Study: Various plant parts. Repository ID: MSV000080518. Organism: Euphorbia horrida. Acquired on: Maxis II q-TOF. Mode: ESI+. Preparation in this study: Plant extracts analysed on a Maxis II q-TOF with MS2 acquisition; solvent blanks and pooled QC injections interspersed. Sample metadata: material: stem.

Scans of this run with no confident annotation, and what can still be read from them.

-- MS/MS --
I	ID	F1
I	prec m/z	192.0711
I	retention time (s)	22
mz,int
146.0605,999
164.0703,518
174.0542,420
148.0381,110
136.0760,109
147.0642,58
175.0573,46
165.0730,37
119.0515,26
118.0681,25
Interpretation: Likely calcium adduct ion: CaC9H14NO+. Estimated probability 0.65.

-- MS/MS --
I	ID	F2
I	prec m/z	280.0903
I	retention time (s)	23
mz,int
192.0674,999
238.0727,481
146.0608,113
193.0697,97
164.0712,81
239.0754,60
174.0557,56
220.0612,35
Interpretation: Likely metal adduct ion. Estimated probability 0.53.

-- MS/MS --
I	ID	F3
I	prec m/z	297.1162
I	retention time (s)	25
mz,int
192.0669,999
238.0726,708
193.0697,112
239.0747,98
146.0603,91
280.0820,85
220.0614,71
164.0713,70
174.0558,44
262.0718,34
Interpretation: Likely metal adduct ion. Estimated probability 0.51.

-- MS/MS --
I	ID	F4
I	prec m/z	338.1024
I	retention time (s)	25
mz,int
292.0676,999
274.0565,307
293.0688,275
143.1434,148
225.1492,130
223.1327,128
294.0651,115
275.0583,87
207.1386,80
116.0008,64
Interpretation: Formula: undetermined. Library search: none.

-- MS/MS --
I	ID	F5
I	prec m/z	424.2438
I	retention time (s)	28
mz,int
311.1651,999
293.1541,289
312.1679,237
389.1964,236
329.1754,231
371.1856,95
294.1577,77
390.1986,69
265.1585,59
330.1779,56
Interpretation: Candidate ion formulas, none certain: C21H34N3O6+ (score 0.12, explains 97%). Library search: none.

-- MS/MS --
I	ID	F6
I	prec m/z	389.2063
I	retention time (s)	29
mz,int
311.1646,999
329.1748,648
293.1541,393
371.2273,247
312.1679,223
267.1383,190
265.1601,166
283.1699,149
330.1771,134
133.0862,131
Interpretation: Candidate ion formulas, none certain: C21H29N2O5+ (score 0.17, explains 83%). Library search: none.

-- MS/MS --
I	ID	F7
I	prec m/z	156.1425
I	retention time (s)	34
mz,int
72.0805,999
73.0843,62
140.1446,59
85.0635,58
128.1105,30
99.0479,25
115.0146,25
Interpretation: Formula: undetermined. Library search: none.

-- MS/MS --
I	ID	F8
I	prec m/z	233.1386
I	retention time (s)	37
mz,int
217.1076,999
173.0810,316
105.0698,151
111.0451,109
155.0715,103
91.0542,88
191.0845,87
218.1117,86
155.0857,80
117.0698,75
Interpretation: Candidate ion formulas, none certain: C11H21O5+ (score 0.55, explains 65%). The first would be C11H20O5 as [M+H]+. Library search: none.

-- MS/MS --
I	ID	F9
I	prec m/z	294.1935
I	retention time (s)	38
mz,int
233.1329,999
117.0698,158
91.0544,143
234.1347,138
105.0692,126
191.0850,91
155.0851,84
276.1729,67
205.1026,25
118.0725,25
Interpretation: Candidate ion formulas, none certain: C19H24N3+ (score 0.10, explains 69%). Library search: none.

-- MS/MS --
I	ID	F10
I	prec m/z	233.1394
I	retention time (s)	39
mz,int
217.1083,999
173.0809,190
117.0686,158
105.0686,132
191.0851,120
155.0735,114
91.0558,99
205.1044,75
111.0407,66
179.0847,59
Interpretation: Candidate ion formulas, none certain: C11H21O5+ (score 0.59, explains 61%); C12H17N4O+ (score 0.40, explains 70%). The first would be C11H20O5 as [M+H]+. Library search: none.

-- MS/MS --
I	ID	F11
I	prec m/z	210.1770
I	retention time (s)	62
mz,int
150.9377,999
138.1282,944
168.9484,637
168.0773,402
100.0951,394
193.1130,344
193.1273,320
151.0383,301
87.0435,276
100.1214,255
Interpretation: Formula: undetermined. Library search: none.

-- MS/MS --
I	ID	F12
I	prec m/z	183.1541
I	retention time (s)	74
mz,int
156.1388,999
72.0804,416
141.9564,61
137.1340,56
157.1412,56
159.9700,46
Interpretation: Formula: undetermined. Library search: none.

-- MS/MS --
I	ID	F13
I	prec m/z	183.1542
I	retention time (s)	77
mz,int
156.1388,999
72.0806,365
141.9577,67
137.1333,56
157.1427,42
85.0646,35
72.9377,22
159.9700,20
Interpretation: Formula: undetermined. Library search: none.

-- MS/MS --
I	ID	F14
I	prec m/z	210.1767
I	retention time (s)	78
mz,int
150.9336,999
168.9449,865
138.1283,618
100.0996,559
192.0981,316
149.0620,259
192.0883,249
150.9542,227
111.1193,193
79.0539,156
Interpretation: Formula: undetermined. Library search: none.

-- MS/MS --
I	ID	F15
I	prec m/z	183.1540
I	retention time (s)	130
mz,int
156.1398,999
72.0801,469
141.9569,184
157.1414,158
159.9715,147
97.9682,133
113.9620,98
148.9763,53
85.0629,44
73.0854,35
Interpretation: Formula: undetermined. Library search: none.

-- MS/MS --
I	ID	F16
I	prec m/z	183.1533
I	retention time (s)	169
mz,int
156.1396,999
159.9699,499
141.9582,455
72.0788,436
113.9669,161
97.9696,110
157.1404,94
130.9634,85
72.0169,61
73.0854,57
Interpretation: Formula: undetermined. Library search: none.

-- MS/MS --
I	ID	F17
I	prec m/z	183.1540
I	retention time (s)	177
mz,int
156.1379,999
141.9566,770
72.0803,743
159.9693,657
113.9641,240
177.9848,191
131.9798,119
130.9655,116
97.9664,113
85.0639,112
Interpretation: Formula: undetermined. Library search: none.

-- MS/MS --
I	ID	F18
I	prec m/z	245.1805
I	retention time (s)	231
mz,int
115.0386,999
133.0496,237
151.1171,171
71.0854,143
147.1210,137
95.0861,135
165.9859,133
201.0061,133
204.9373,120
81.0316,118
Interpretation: By mass alone: 95.0861 C7H11+, 71.0854 C5H11+. Formula: undetermined. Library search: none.

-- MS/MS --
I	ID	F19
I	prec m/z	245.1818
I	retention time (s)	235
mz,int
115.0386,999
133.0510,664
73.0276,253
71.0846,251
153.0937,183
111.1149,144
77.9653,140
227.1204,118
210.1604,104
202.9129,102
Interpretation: By mass alone: 111.1149 C8H15+. Formula: undetermined. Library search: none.

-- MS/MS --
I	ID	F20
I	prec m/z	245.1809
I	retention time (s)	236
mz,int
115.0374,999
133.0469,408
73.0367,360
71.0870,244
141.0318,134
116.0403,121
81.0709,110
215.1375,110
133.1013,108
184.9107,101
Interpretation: By mass alone: 81.0709 C6H9+, 71.0870 C5H11+. Formula: undetermined. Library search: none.

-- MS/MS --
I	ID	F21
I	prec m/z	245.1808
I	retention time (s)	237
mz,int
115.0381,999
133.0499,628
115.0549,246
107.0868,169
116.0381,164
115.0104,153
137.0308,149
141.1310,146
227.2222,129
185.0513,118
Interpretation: Formula: undetermined. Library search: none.

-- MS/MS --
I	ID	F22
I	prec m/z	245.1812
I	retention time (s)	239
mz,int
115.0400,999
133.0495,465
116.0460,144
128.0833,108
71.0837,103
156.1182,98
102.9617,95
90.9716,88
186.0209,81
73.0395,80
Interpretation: Formula: undetermined. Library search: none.

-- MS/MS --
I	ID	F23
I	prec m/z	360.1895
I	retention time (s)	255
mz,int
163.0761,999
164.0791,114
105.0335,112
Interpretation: Candidate ion formulas, none certain: C19H26N3O4+ (score 0.09, explains 100%). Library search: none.

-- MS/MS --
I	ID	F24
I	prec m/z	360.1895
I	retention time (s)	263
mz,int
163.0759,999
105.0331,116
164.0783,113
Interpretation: Tentative composition C21H27O5+. The selected precursor is its M+1 isotope peak. Estimated probability 0.64.

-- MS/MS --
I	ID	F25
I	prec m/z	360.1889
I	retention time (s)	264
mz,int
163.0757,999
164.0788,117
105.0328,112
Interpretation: Tentative composition C21H27O5+. The selected precursor is its M+1 isotope peak. Estimated probability 0.60.

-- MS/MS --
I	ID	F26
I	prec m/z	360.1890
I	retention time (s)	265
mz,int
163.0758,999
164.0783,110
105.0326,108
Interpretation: Tentative composition C21H27O5+. The selected precursor is its M+1 isotope peak. Estimated probability 0.56.

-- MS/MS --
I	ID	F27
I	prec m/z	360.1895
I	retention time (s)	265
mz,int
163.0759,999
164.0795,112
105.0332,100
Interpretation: Tentative composition C21H27O5+. The selected precursor is its M+1 isotope peak. Estimated probability 0.62.

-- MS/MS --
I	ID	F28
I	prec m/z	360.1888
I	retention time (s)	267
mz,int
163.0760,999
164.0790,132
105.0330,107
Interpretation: Tentative composition C21H27O5+. The selected precursor is its M+1 isotope peak. Estimated probability 0.56.

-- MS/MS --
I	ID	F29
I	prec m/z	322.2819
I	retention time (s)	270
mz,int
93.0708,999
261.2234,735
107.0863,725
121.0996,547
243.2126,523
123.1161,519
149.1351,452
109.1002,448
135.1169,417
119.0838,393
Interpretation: By mass alone: 107.0863 C8H11+, 93.0708 C7H9+. Formula: undetermined. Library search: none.

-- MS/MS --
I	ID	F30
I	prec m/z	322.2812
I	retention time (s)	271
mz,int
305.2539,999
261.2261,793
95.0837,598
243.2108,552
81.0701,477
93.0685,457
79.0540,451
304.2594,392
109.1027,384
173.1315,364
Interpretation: Neutral losses: NH3 to 305.2539. By mass alone: 109.1027 C8H13+. Formula: undetermined. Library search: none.

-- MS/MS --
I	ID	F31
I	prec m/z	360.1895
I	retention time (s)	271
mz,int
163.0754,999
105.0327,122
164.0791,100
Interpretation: Tentative composition C21H27O5+. The selected precursor is its M+1 isotope peak. Estimated probability 0.69.

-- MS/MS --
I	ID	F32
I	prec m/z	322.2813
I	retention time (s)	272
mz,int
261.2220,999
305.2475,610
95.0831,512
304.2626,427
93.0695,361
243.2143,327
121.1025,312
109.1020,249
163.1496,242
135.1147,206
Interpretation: By mass alone: 121.1025 C9H13+, 109.1020 C8H13+. Formula: undetermined. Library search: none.

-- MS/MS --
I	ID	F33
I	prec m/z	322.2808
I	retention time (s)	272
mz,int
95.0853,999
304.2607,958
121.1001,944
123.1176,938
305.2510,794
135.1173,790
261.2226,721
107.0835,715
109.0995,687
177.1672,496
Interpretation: Formula: undetermined. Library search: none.

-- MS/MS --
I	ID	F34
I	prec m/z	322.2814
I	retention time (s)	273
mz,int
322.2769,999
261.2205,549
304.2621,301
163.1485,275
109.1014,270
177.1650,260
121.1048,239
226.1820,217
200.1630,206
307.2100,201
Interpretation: Formula: undetermined. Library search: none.
